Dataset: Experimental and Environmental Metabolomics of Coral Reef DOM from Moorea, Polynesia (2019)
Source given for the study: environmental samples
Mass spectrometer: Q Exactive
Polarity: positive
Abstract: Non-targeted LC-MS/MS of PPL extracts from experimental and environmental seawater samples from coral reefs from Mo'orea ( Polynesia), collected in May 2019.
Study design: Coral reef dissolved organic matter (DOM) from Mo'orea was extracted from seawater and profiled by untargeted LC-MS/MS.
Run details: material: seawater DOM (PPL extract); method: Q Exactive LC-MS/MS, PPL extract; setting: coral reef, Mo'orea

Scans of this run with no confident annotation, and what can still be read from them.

MsmsSpectrum(Title=1, Pepmass=363.1804, Z="1+", RtS=430, MZ=[81.070, 93.070, 95.086, 115.076, 119.086, 129.018, 299.165, 309.188, 317.175, 327.159, 327.199, 345.170, 345.210, 363.180], intensity=[21, 19, 18, 100, 20, 58, 27, 18, 19, 22, 35, 30, 48, 41], ann=["C6H9+", "C7H9+", "C7H11+", "C6H11O2+", "C9H11+", "C5H5O4+", "C19H23O3+ (CH2O2 + H2O lost)", "", "C19H25O4+ (CH2O2 lost)", "C20H23O4+ (2 H2O lost)", "", "C20H25O5+ (H2O lost)", "", "C20H27O6+ precursor"])
ID: Likely formula C20H26O6 ([M+H]+, ion C20H27O6+). (p = 0.82)

MsmsSpectrum(Title=2, Pepmass=412.2336, Z="1+", RtS=431, MZ=[99.044, 285.149, 303.159, 313.180, 317.139, 331.154, 331.191, 349.165, 359.149, 359.186, 363.144, 377.159, 377.197, 395.170], intensity=[45, 32, 32, 32, 42, 58, 44, 52, 39, 59, 34, 100, 72, 66], ann=["C5H7O2+", "C18H21O3+ (C3H13NO4 lost)", "C18H23O4+ (C3H11NO3 lost)", "C20H25O3+ (CH9NO4 lost)", "C18H21O5+ (C3H13NO2 lost)", "C19H23O5+ (C2H11NO2 lost)", "C20H27O4+ (CH7NO3 lost)", "C19H25O6+ (C2H9NO lost)", "", "C21H27O5+ (2 H2O + NH3 lost)", "", "", "C21H29O6+ (H2O + NH3 lost)", ""])
ID: Likely formula C21H30O7 ([M+NH4]+, ion C21H34NO7+). (p = 0.96)

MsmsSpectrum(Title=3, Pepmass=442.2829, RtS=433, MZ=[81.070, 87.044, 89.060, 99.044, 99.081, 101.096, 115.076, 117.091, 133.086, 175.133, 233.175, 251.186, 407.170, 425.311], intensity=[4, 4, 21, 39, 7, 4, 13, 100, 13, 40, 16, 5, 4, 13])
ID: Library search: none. No confident formula. Fragments with one fitting formula: 133.086 C6H13O3+, 117.091 C6H13O2+, 115.076 C6H11O2+, 99.081 C6H11O+, 99.044 C5H7O2+, 89.060 C4H9O2+. Often a marker: 89.060 (polyethylene glycol unit); isomers are possible.

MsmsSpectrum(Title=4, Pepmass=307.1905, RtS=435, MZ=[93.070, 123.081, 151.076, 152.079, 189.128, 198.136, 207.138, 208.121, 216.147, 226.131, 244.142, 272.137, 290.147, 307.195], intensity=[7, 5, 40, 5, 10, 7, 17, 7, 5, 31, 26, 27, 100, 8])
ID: The ion is C18H27O4+. A better scan would help confirm this. Some main peaks are unassigned, so the spectrum may be mixed.

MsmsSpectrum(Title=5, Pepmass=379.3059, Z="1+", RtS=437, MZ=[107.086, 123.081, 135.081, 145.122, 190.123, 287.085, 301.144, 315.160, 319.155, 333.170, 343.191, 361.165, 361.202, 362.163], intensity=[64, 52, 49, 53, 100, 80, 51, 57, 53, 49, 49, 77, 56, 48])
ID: Tentative composition C20H43O6+. The call may need more than this one scan.

MsmsSpectrum(Title=6, Pepmass=442.3379, Z="1+", RtS=438, MZ=[87.044, 89.060, 99.044, 99.081, 115.076, 117.091, 133.086, 175.133, 233.175, 329.176, 361.202, 389.200, 407.169, 407.208], intensity=[14, 46, 100, 11, 16, 62, 35, 27, 12, 10, 11, 14, 17, 19], ann=["C4H7O2+", "C4H9O2+", "C5H7O2+", "C6H11O+", "C6H11O2+", "C6H13O2+", "C6H13O3+", "C9H19O3+", "C12H25O4+", "", "", "", "", ""])
ID: Tentatively PPG (7), CC(O)COC(C)COC(C)COC(C)COC(C)COC(C)COC(C)CO or a related isomer (C21H44O8, [M+NH4]+). (p = 0.54)

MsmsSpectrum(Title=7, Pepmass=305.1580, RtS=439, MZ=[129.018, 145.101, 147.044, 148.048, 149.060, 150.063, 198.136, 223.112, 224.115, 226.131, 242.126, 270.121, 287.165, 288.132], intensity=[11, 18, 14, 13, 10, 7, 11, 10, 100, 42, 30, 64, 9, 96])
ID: Tentative composition C17H22NO4+. What was isolated is the M+1 isotope of that ion.

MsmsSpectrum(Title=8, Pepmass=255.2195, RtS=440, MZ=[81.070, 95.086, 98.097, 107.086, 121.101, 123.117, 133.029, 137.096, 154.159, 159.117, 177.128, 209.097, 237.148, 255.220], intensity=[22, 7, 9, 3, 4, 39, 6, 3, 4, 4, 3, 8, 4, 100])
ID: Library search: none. No confident formula. Fragments with one fitting formula: 154.159 C10H20N+, 98.097 C6H12N+.

MsmsSpectrum(Title=9, Pepmass=466.2289, Z="1+", RtS=440, MZ=[87.044, 105.055, 155.071, 173.081, 191.092, 241.107, 259.118, 277.129, 345.155, 363.165, 431.209], intensity=[67, 13, 100, 36, 22, 10, 38, 17, 9, 6, 3], ann=["C4H7O2+", "C4H9O3+", "C8H11O3+", "C8H13O4+", "C8H15O5+", "C12H17O5+", "C12H19O6+", "C12H21O7+ (C8H15NO4 lost)", "C16H25O8+ (C4H11NO3 lost)", "C16H27O9+ (C4H9NO2 lost)", ""])
ID: [M+NH4]+ of C20H32O11, probably CC(O)CC(=O)OC(C)CC(=O)OC(C)CC(=O)OC(C)CC(=O)OC(C)CC(=O)O. Class: Carboxylic acids and derivatives. (p = 0.74).
Structure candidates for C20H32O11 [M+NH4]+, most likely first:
CC(O)CC(=O)OC(C)CC(=O)OC(C)CC(=O)OC(C)CC(=O)OC(C)CC(=O)O: 0.74
something else: 0.26

MsmsSpectrum(Title=10, Pepmass=309.1701, Z="1+", RtS=445, MZ=[107.086, 151.076, 161.096, 189.128, 217.123, 231.102, 231.138, 245.154, 273.149, 277.144, 291.124, 291.160, 292.163, 309.170], intensity=[52, 42, 40, 43, 41, 66, 43, 56, 50, 43, 44, 64, 100, 82], ann=["C8H11+", "C9H11O2+ (C8H14O3 lost)", "C11H13O+ (C6H12O4 lost)", "C13H17O+ (C4H8O4 lost)", "C14H17O2+ (C3H8O3 lost)", "C14H15O3+ (C3H10O2 lost)", "C15H19O2+ (C2H6O3 lost)", "C16H21O2+ (CH2O2 + H2O lost)", "C17H21O3+ (2 H2O lost)", "C16H21O4+ (CH4O lost)", "", "C17H23O4+ (H2O lost)", "", "C17H25O5+ precursor"])
ID: The ion is C17H25O5+. (p = 1.00)

MsmsSpectrum(Title=11, Pepmass=440.3223, Z="1+", RtS=448, MZ=[97.065, 105.070, 115.075, 117.091, 175.133, 188.107, 327.159, 345.170, 359.186, 377.199, 387.178, 391.178, 405.192, 423.208], intensity=[23, 8, 100, 19, 6, 6, 6, 7, 9, 6, 11, 6, 15, 8], ann=["C6H9O+", "C8H9+", "C6H11O2+", "C6H13O2+", "C9H19O3+", "C12H14NO+", "", "", "", "", "", "", "", ""])
ID: Likely formula C21H42O8 ([M+NH4]+, ion C21H46NO8+). Class: Organooxygen compounds. A better scan would help confirm this. (p = 0.92).
Structure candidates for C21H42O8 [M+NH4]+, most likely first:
CC(O)COC(C)COC(C)COC(C)COC(C)COC(C)COCC1CO1 (in silico): 0.11
something else: 0.89

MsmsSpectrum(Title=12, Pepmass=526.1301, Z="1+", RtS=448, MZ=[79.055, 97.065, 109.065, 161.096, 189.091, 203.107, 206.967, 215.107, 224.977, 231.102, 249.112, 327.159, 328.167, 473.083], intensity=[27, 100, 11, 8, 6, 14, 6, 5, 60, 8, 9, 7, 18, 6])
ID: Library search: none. No confident formula. Fragments with one fitting formula: 109.065 C7H9O+, 97.065 C6H9O+, 79.055 C6H7+.

MsmsSpectrum(Title=13, Pepmass=436.2545, Z="1+", RtS=448, MZ=[83.049, 101.060, 111.044, 123.081, 129.055, 147.065, 183.102, 201.112, 329.160, 355.191, 383.182, 401.208, 419.159, 419.218], intensity=[5, 25, 40, 3, 60, 53, 15, 100, 12, 4, 3, 8, 4, 3], ann=["C5H7O+", "C5H9O2+", "C6H7O2+", "", "C6H9O3+", "C6H11O4+", "C10H15O3+", "C10H17O4+", "", "", "", "", "", ""])
ID: Tentatively (AA-BD)2 linear, O=C(O)CCCCC(=O)OCCCCOC(=O)CCCCC(=O)OCCCCO (C20H34O9, [M+NH4]+). (p = 0.61).
Structure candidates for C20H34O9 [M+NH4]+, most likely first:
(AA-BD)2 linear, O=C(O)CCCCC(=O)OCCCCOC(=O)CCCCC(=O)OCCCCO: 0.61
something else: 0.39

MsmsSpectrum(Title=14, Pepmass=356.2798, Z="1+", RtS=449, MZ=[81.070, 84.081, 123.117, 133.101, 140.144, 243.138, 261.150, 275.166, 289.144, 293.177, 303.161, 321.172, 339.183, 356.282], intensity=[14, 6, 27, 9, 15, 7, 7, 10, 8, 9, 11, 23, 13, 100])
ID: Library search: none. No confident formula. Fragments with one fitting formula: 140.144 C9H18N+, 133.101 C10H13+, 123.117 C9H15+, 84.081 C5H10N+, 81.070 C6H9+. Often a marker: 84.081 (lysine or pipecolate immonium); isomers are possible.

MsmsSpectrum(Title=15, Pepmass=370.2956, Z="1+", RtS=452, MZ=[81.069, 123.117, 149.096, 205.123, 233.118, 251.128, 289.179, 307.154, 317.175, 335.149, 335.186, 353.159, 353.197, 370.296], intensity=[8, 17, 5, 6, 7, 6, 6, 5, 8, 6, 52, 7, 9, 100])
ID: Tentative composition C21H40NO4+.

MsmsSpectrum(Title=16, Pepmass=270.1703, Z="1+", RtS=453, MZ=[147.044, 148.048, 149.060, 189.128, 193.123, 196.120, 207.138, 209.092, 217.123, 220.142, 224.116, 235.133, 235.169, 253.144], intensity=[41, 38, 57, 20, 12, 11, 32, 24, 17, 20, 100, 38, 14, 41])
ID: Likely formula C14H20O4 ([M+NH4]+, ion C14H24NO4+).

MsmsSpectrum(Title=17, Pepmass=283.2172, Z="1+", RtS=454, MZ=[81.070, 107.086, 119.061, 121.101, 145.101, 163.112, 191.107, 201.139, 205.122, 223.133, 233.117, 251.128, 265.142, 283.217], intensity=[2, 2, 17, 1, 1, 2, 2, 20, 3, 1, 2, 2, 2, 100], ann=["C6H9+", "C8H11+ (C11H16N2 lost)", "C7H7N2+ (C12H20 lost)", "C9H13+ (C10H14N2 lost)", "C11H13+ (C8H14N2 lost)", "", "", "C13H17N2+ (C6H10 lost)", "", "", "", "", "", "C19H27N2+ precursor"])
ID: Likely formula C19H26N2 ([M+H]+, ion C19H27N2+). (p = 0.86)

MsmsSpectrum(Title=18, Pepmass=410.2539, RtS=460, MZ=[119.086, 297.149, 297.185, 311.165, 315.159, 329.173, 333.170, 343.155, 347.186, 357.171, 357.206, 361.165, 375.180, 393.191], intensity=[25, 25, 25, 29, 39, 52, 26, 28, 44, 45, 34, 32, 100, 81], ann=["C9H11+", "C19H21O3+ (C3H15NO3 lost)", "C20H25O2+ (C2H11NO4 lost)", "C20H23O3+ (C2H13NO3 lost)", "C19H23O4+ (C3H13NO2 lost)", "", "C19H25O5+ (C3H11NO lost)", "", "C20H27O5+ (C2H9NO lost)", "", "C22H29O4+ (2 H2O + NH3 lost)", "", "", ""])
ID: Likely formula C22H32O6 ([M+NH4]+, ion C22H36NO6+). (p = 0.90)

MsmsSpectrum(Title=19, Pepmass=261.1101, Z="1+", RtS=460, MZ=[107.086, 119.086, 133.101, 145.101, 159.117, 161.096, 173.096, 173.133, 179.107, 201.128, 215.144, 243.102, 243.139, 261.110], intensity=[4, 4, 8, 4, 5, 5, 5, 5, 7, 6, 7, 6, 13, 100], ann=["C8H11+ (C5H7NaO4 lost)", "C9H11+ (C4H7NaO4 lost)", "C10H13+ (C3H5NaO4 lost)", "C11H13+ (C2H5NaO4 lost)", "C12H15+ (CH3NaO4 lost)", "C11H13O+ (C2H5NaO3 lost)", "C12H13O+ (CH5NaO3 lost)", "", "C11H15O2+ (C2H3NaO2 lost)", "", "", "", "", "C13H18NaO4+ precursor"])
ID: Likely formula C13H18O4 ([M+Na]+, ion C13H18NaO4+). (p = 0.89)

MsmsSpectrum(Title=20, Pepmass=438.2485, Z="1+", RtS=462, MZ=[97.065, 114.055, 115.076, 185.133, 206.118, 357.208, 375.178, 385.164, 385.203, 403.176, 403.215, 420.239, 421.180, 438.251], intensity=[27, 25, 88, 36, 20, 23, 22, 17, 24, 41, 31, 100, 32, 64], ann=["C6H9O+", "C5H8NO2+", "C6H11O2+", "C14H17+", "C12H16NO2+", "C22H29O4+ (CH7NO3 lost)", "", "", "", "", "", "C23H34NO6+ (H2O lost)", "", "C23H36NO7+ precursor"])
ID: Tentative composition C23H36NO7+. (p = 0.80)

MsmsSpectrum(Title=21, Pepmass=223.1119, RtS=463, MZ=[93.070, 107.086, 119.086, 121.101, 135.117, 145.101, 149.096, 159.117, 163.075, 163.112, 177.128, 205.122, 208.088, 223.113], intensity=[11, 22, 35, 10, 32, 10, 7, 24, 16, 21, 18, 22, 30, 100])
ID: The ion is C16H15O+.

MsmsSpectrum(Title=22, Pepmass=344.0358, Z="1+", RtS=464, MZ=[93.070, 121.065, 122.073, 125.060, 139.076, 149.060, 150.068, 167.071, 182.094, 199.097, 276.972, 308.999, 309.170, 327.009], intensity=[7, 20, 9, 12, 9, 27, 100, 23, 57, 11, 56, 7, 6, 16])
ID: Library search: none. Ranked ion formulas (unconfirmed): C14H15ClNO5S+, score 0.33. Mass differences fit NH3 to 327.009. Fragments with one fitting formula: 125.060 C7H9O2+, 121.065 C8H9O+, 93.070 C7H9+.

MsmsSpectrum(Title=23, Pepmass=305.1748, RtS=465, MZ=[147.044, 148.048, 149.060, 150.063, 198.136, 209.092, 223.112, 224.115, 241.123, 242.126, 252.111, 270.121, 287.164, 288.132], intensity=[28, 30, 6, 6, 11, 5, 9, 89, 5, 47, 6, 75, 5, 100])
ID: The ion is C18H25O4+. A better scan would help confirm this. Some main peaks are unassigned, so the spectrum may be mixed.

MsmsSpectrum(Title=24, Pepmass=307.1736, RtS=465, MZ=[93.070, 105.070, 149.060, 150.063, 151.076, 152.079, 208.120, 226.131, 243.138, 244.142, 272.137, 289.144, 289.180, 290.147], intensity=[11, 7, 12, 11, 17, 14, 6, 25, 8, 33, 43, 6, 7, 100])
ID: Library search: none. Ranked ion formulas (unconfirmed): C13H24N4NaO3+, score 0.36. Mass differences fit NH3 to 290.147, H2O + NH3 to 272.137. Fragments with one fitting formula: 105.070 C8H9+, 93.070 C7H9+.

MsmsSpectrum(Title=25, Pepmass=365.1964, Z="1+", RtS=466, MZ=[95.049, 107.086, 112.076, 119.086, 133.101, 143.118, 222.962, 239.988, 287.165, 301.180, 329.175, 347.186, 348.189, 365.196], intensity=[29, 18, 23, 22, 19, 28, 22, 100, 19, 23, 25, 40, 18, 36], ann=["C6H7O+", "C8H11+", "", "C9H11+", "C10H13+", "", "", "", "C18H23O3+ (C2H6O3 lost)", "C19H25O3+ (CH2O2 + H2O lost)", "C20H25O4+ (2 H2O lost)", "C20H27O5+ (H2O lost)", "", "C20H29O6+ precursor"])
ID: Likely formula C20H28O6 ([M+H]+, ion C20H29O6+). (p = 0.91)

MsmsSpectrum(Title=26, Pepmass=454.2435, Z="1+", RtS=466, MZ=[95.085, 107.086, 109.065, 121.101, 157.102, 159.117, 341.176, 355.191, 359.186, 373.202, 387.182, 401.193, 405.197, 419.210], intensity=[38, 42, 37, 42, 37, 37, 53, 43, 47, 74, 41, 79, 39, 100], ann=["C7H11+", "C8H11+", "C7H9O+", "C9H13+", "C12H13+", "C12H15+", "C21H25O4+ (C2H11NO4 lost)", "C22H27O4+ (CH9NO4 lost)", "C21H27O5+ (C2H9NO3 lost)", "C22H29O5+ (CH7NO3 lost)", "C22H27O6+ (CH9NO2 lost)", "", "", ""])
ID: Likely formula C23H32O8 ([M+NH4]+, ion C23H36NO8+). (p = 0.95)

MsmsSpectrum(Title=27, Pepmass=412.2334, Z="1+", RtS=467, MZ=[87.044, 145.086, 299.164, 317.175, 331.191, 345.171, 349.165, 353.211, 359.186, 363.181, 377.159, 377.197, 395.169, 395.207], intensity=[43, 92, 54, 45, 66, 57, 47, 47, 69, 52, 65, 100, 50, 60], ann=["C4H7O2+", "C7H13O3+", "C19H23O3+ (C2H11NO4 lost)", "C19H25O4+ (C2H9NO3 lost)", "C20H27O4+ (CH7NO3 lost)", "C20H25O5+ (CH9NO2 lost)", "C19H25O6+ (C2H9NO lost)", "", "C21H27O5+ (2 H2O + NH3 lost)", "C20H27O6+ (CH7NO lost)", "", "C21H29O6+ (H2O + NH3 lost)", "", "C21H31O7+ (NH3 lost)"])
ID: Likely formula C21H30O7 ([M+NH4]+, ion C21H34NO7+). A better scan would help confirm this. (p = 0.89)

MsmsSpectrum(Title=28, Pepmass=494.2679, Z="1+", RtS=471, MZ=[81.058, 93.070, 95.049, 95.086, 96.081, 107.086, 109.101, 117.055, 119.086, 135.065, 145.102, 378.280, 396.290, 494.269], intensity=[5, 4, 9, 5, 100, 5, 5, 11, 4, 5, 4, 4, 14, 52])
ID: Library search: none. Ranked ion formulas (unconfirmed): C26H41NO6P+, score 0.20. Mass differences fit H3PO4 to 396.290. Fragments with one fitting formula: 135.065 C5H11O4+, 117.055 C5H9O3+, 96.081 C6H10N+, 95.049 C6H7O+.

MsmsSpectrum(Title=29, Pepmass=303.1595, RtS=471, MZ=[93.070, 107.086, 129.018, 145.102, 157.101, 183.117, 197.132, 225.128, 243.138, 257.154, 285.122, 285.150, 285.186, 303.160], intensity=[34, 36, 42, 29, 30, 37, 38, 38, 48, 38, 51, 40, 31, 100], ann=["C7H9+", "C8H11+ (C10H12O4 lost)", "C5H5O4+ (C13H18 lost)", "C11H13+ (C7H10O4 lost)", "C12H13+ (C6H10O4 lost)", "C14H15+ (C4H8O4 lost)", "C15H17+ (C3H6O4 lost)", "C16H17O+ (C2H6O3 lost)", "C16H19O2+ (C2H4O2 lost)", "C17H21O2+ (CH2O2 lost)", "", "C18H21O3+ (H2O lost)", "", "C18H23O4+ precursor"])
ID: The ion is C18H23O4+. (p = 1.00)
